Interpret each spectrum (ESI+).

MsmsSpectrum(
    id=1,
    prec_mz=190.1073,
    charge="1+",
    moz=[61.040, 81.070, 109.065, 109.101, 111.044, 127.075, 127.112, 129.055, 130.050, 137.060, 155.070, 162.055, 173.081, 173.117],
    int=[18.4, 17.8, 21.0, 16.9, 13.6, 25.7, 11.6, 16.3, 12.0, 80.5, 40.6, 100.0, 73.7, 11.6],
    ann=["", "C6H9+", "C7H9O+", "", "C6H7O2+", "C7H11O2+", "", "C6H9O3+", "", "C8H9O2+", "C8H11O3+", "", "C8H13O4+", ""]
)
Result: Ion C8H16NO4+, likely [M+NH4]+ of C8H12O4; structure open. It comes off at 1.1 min.

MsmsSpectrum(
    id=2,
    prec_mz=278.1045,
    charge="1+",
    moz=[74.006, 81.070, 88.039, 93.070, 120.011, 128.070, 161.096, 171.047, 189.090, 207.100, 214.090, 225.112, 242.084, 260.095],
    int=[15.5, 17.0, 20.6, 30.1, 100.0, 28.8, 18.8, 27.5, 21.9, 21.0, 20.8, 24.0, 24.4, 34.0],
    ann=["C2H4NS+", "C6H9+", "C3H6NO2+", "C7H9+", "C3H6NO2S+", "C6H10NO2+", "", "C8H11O2S+", "", "", "C10H16NO2S+", "", "C11H16NO3S+", "C11H18NO4S+"]
)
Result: Best ion formula, uncertain: C11H20NO5S+. It comes off at 1.1 min.

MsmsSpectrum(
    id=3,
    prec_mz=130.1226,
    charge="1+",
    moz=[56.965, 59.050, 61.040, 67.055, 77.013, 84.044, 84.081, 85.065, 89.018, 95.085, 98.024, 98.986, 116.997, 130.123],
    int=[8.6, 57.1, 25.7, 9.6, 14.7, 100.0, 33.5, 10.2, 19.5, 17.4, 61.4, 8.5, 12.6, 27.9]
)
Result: Ion C7H16NO+, likely [M+H]+ of C7H15NO; structure open. Some main peaks are unassigned, so the spectrum may be mixed. It comes off at 1.1 min.

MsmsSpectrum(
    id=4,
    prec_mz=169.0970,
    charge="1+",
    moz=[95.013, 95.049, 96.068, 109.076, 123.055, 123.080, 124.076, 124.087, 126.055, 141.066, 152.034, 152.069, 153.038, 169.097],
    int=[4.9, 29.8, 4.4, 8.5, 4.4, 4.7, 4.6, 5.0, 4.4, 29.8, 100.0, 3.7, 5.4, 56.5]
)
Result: Ion C8H13N2O2+, likely [M+H]+ of C8H12N2O2; structure open. It comes off at 1.1 min.

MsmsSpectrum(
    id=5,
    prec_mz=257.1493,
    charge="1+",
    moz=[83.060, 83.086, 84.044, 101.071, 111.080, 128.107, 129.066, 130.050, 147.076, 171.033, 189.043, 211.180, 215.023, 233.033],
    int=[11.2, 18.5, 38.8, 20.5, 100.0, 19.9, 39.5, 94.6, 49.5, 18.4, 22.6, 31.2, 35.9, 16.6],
    ann=["C4H7N2+", "C6H11+", "C4H6NO+", "C4H9N2O+", "C7H11O+", "C7H14NO+", "C5H9N2O2+", "C5H8NO3+", "C5H11N2O3+", "", "", "", "", ""]
)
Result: Ion C12H21N2O4+, likely [M+H]+ of C12H20N2O4; structure open. Class: Carboxylic acids and derivatives. It comes off at 1.2 min.
Structure candidates for C12H20N2O4 [M+H]+, most likely first: N(2)-[(2E)-3-methylhex-2-enoyl]-glutamine, CCCC(C)=CC(=O)NC(CCC(N)=O)C(=O)O 0.17; 5-amino-2-(hept-2-enoylamino)-5-oxopentanoic acid, CCCCC=CC(=O)NC(CCC(N)=O)C(=O)O (in silico) 0.06; other 0.77

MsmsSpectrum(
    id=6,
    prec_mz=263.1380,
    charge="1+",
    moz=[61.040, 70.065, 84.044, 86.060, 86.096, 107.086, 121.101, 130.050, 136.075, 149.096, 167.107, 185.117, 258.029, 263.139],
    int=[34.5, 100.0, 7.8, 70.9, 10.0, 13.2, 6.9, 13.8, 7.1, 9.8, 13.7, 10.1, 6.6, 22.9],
    ann=["", "C4H8N+", "C4H6NO+", "C4H8NO+", "C5H12N+", "C8H11+", "C9H13+", "C5H8NO3+", "C8H10NO+", "C10H13O+", "C10H15O2+", "C10H17O3+", "", "precursor"]
)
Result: Best ion formula, uncertain: C14H19N2O3+. A better scan would help confirm this. It comes off at 1.2 min.

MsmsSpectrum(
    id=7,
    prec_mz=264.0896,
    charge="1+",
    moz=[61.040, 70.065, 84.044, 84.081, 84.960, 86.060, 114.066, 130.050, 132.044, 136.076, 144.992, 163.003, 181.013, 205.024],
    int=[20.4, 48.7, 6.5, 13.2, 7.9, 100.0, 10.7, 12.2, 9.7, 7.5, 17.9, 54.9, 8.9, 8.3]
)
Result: Small ions: 130.050 C5H8NO3+, 86.060 C4H8NO+, 84.081 C5H10N+, 84.044 C4H6NO+, 70.065 C4H8N+. Possible markers: 70.065 (proline immonium). It comes off at 1.2 min.

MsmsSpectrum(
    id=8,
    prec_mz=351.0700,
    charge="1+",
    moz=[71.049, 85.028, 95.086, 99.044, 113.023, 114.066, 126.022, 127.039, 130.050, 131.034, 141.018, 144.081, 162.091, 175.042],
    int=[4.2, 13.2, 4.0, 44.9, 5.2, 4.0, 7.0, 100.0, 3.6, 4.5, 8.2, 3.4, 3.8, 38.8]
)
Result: Tentative formulas, best first: C10H16N4O8P+ (score 0.46, explains 97%). Small ions: 113.023 C5H5O3+, 85.028 C4H5O2+. It comes off at 1.2 min.

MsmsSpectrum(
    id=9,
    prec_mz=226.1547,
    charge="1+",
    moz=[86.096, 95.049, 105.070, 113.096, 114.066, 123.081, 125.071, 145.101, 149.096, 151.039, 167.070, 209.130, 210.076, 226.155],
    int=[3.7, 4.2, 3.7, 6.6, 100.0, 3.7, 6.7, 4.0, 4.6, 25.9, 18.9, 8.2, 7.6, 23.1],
    ann=["", "C6H7O+", "", "C7H13O+", "C4H8N3O+", "", "C6H9N2O+", "", "C10H13O+", "", "", "", "", "precursor"]
)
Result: Ion C11H20N3O2+, likely [M+H]+ of C11H19N3O2; structure open. It comes off at 1.3 min.

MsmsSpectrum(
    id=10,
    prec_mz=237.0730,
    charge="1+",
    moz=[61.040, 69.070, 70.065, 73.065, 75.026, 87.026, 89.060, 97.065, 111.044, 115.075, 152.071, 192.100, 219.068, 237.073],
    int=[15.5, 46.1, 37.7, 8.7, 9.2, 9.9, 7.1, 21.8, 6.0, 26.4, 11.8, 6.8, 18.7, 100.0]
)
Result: Tentative formulas, best first: C8H17N2O2S2+ (score 0.32, explains 65%). Losses from the precursor: C6H8O6 to 61.040. Small ions: 89.060 C4H9O2+, 73.065 C4H9O+, 70.065 C4H8N+, 69.070 C5H9+. Possible markers: 89.060 (polyethylene glycol unit), 70.065 (proline immonium). It comes off at 1.3 min.

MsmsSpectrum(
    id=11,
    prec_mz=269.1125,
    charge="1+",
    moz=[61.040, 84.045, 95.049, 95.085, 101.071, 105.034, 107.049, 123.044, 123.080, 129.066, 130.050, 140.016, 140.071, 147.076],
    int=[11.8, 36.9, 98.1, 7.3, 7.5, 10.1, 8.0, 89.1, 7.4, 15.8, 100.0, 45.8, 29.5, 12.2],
    ann=["", "C4H6NO+", "C6H7O+", "C7H11+", "C4H9N2O+", "C7H5O+", "C7H7O+", "C7H7O2+", "C8H11O+", "C5H9N2O2+", "C5H8NO3+", "", "C7H10NO2+", "C5H11N2O3+"]
)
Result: Ion C12H17N2O5+, likely [M+H]+ of C12H16N2O5; structure open. Class: Carboxylic acids and derivatives. It comes off at 1.3 min.

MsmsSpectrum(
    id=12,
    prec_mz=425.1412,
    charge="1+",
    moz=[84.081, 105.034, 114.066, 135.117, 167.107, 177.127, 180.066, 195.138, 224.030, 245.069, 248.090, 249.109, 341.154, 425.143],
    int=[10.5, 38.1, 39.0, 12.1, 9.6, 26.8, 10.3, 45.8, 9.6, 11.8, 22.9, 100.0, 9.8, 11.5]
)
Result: Losses from the precursor: C6H8O6 to 249.109. Small ions: 135.117 C10H15+, 84.081 C5H10N+. It comes off at 1.4 min.

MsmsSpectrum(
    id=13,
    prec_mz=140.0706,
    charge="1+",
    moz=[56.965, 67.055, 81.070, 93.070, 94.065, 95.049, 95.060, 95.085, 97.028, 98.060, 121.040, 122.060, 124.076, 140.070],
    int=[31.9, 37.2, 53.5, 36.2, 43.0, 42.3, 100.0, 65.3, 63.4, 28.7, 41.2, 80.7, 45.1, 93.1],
    ann=["", "C5H7+", "C6H9+", "", "C6H8N+", "C6H7O+", "", "", "C5H5O2+", "C5H8NO+", "", "C7H8NO+", "", "precursor"]
)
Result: Composition C7H10NO2+; not identified further. It comes off at 1.4 min.

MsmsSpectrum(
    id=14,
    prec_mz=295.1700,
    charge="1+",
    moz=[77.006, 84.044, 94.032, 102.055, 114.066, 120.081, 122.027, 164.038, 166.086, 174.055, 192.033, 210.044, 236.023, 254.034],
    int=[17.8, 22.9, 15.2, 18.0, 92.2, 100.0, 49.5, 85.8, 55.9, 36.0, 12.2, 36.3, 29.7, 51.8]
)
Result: Small ions: 120.081 C8H10N+, 102.055 C4H8NO2+, 84.044 C4H6NO+. Possible markers: 120.081 (phenylalanine immonium), 84.044 (glutamate or glutamine fragment). It comes off at 1.4 min.

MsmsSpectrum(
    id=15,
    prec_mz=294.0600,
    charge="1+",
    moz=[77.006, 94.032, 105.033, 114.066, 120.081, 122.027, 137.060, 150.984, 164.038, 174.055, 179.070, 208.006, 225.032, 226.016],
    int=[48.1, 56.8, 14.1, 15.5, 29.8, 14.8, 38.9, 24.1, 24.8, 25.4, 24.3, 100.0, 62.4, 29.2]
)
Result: Small ions: 120.081 C8H10N+. Possible markers: 120.081 (phenylalanine immonium). It comes off at 1.4 min.

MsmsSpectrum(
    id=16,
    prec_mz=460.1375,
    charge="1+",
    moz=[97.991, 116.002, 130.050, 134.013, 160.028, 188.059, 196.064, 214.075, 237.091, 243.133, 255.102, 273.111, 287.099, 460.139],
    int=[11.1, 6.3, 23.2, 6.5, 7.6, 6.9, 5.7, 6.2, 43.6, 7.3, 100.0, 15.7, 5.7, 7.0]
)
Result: Small ions: 130.050 C5H8NO3+. It comes off at 1.4 min.

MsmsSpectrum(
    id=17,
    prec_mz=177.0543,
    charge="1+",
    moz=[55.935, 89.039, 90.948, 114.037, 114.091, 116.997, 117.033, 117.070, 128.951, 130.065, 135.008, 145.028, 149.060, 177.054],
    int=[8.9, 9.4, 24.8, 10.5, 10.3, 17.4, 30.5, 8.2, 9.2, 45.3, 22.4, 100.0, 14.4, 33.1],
    ann=["", "C7H5+", "", "", "", "", "C8H5O+", "", "", "", "", "C9H5O2+", "C9H9O2+", "precursor"]
)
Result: Ion C10H9O3+, likely [M+H]+ of C10H8O3; structure open. It comes off at 1.5 min.

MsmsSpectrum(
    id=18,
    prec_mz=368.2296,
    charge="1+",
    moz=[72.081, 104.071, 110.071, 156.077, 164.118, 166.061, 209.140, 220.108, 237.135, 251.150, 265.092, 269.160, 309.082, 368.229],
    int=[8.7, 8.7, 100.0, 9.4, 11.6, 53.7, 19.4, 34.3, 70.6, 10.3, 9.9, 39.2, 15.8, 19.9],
    ann=["C4H10N+", "C4H10NO2+", "C5H8N3+", "C6H10N3O2+", "C9H14N3+", "C7H8N3O2+", "C10H17N4O+", "C11H14N3O2+", "C11H17N4O2+", "C12H19N4O2+", "", "C12H21N4O3+", "", "precursor"]
)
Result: [M+H]+ of C17H29N5O4; a weak lead is CC(C)CC(NC(=O)C(Cc1cnc[nH]1)NC(=O)C(N)C(C)C)C(=O)O or something close to it. It comes off at 1.5 min.

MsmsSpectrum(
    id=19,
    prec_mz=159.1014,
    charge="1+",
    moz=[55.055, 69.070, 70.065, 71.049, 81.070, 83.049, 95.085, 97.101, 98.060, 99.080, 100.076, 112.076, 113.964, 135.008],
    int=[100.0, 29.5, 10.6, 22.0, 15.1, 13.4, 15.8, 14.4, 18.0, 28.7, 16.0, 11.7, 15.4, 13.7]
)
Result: Losses from the precursor: C2H4O2 to 99.080, CH2O2 + H2O to 95.085. Small ions: 112.076 C6H10NO+, 97.101 C7H13+, 95.085 C7H11+, 83.049 C5H7O+, 81.070 C6H9+, 71.049 C4H7O+, 69.070 C5H9+, 55.055 C4H7+. It comes off at 1.5 min.

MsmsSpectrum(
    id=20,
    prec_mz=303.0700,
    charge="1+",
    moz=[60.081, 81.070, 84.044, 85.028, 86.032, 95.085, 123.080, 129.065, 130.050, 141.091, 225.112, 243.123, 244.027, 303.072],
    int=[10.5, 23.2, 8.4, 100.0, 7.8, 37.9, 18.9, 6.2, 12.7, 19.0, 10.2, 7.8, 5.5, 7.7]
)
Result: Small ions: 130.050 C5H8NO3+, 129.065 C5H9N2O2+, 95.085 C7H11+, 85.028 C4H5O2+, 84.044 C4H6NO+, 81.070 C6H9+, 60.081 C3H10N+. Possible markers: 85.028 (the acylcarnitine marker). It comes off at 1.5 min.

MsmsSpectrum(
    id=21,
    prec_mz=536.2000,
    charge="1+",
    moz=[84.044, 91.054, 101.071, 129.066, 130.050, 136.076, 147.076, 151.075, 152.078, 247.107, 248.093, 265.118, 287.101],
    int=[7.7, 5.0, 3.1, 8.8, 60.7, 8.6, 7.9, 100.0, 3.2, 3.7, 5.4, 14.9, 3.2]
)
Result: Small ions: 147.076 C5H11N2O3+, 136.076 C8H10NO+, 130.050 C5H8NO3+, 129.066 C5H9N2O2+, 91.054 C7H7+, 84.044 C4H6NO+. It comes off at 1.6 min.

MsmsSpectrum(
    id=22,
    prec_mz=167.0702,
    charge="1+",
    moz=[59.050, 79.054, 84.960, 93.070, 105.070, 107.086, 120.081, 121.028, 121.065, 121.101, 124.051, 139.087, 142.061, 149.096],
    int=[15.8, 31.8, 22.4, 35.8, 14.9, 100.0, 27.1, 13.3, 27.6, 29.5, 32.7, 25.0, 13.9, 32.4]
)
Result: Losses from the precursor: CH2O2 to 121.065, C2H6O to 121.028, C2H2O3 to 93.070. Small ions: 121.065 C8H9O+, 107.086 C8H11+, 105.070 C8H9+, 93.070 C7H9+, 79.054 C6H7+, 59.050 C3H7O+. It comes off at 1.6 min.

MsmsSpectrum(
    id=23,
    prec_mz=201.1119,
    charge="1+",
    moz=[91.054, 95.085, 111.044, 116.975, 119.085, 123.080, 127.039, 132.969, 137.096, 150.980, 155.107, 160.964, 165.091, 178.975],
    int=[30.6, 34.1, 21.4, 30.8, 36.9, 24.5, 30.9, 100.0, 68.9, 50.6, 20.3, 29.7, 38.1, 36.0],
    ann=["C7H7+", "C7H11+", "C6H7O2+", "", "C9H11+", "C8H11O+", "C6H7O3+", "", "C9H13O+", "", "C9H15O2+", "", "C10H13O2+", ""]
)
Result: Ion C10H17O4+, likely [M+H]+ of C10H16O4; structure open. It comes off at 1.7 min.

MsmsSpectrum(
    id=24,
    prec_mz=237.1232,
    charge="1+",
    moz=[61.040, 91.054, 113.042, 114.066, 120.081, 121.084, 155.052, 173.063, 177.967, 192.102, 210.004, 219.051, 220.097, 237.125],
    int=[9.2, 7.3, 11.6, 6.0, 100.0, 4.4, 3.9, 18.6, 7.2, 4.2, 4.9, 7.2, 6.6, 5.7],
    ann=["", "C7H7+", "", "", "C8H10N+", "", "", "", "", "C11H14NO2+", "", "", "C12H14NO3+", "precursor"]
)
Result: Ion C12H17N2O3+, likely [M+H]+ of C12H16N2O3; structure open. It comes off at 1.7 min.

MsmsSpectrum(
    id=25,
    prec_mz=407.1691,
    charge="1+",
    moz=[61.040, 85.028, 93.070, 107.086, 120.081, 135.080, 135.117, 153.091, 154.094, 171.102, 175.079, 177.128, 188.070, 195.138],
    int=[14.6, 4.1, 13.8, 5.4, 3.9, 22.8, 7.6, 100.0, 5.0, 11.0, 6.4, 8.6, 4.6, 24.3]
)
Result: Small ions: 171.102 C9H15O3+, 135.117 C10H15+, 135.080 C9H11O+, 107.086 C8H11+, 93.070 C7H9+. It comes off at 1.8 min.

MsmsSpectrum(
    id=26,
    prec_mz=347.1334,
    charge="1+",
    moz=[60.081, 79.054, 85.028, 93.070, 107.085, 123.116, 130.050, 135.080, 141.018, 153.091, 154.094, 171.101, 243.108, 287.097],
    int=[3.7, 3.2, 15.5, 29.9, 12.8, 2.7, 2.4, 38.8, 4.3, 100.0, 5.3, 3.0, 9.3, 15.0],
    ann=["", "", "C4H5O2+", "C7H9+", "C8H11+", "", "", "C9H11O+", "C6H5O4+", "C9H13O2+", "", "", "C8H19O8+", ""]
)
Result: Ion C15H23O9+, likely [M+H]+ of C15H22O9; structure open. It comes off at 1.8 min.

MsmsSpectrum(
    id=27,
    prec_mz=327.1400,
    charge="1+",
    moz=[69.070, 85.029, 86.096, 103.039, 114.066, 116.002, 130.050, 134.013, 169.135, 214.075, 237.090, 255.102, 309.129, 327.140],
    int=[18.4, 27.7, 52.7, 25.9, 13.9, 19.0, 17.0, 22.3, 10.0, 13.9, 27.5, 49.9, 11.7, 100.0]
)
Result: Losses from the precursor: H2O to 309.129. Small ions: 130.050 C5H8NO3+, 103.039 C4H7O3+, 86.096 C5H12N+, 85.029 C4H5O2+, 69.070 C5H9+. Possible markers: 86.096 (leucine or isoleucine immonium). It comes off at 1.8 min.

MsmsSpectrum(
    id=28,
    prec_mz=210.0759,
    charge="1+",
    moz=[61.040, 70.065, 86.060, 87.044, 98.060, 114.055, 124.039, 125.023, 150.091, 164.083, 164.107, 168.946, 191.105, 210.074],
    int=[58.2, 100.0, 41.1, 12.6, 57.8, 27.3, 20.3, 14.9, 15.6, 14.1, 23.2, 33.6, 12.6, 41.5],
    ann=["", "C4H8N+", "C4H8NO+", "C4H7O2+", "C5H8NO+", "C5H8NO2+", "C6H6NO2+", "C6H5O3+", "", "", "", "", "", "precursor"]
)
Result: Best ion formula, uncertain: C10H12NO4+. It comes off at 1.9 min.

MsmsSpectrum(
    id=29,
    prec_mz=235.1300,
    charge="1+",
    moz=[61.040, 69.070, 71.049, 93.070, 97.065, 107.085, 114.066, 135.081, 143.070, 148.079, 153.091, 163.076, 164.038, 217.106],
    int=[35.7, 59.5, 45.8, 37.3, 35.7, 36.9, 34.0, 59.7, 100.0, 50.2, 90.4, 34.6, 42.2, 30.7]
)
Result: Small ions: 143.070 C7H11O3+, 114.066 C4H8N3O+, 107.085 C8H11+, 97.065 C6H9O+, 93.070 C7H9+, 71.049 C4H7O+, 69.070 C5H9+. It comes off at 1.9 min.

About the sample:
Source: Homo sapiens
MS platform: Q Exactive
Preparation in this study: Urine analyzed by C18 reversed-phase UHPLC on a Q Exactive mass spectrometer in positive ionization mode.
Sample metadata: clinical group: type 1 diabetes; material: urine; method: C18 RP-UHPLC positive mode, Q Exactive
Dataset: SEED Grants - - Urine
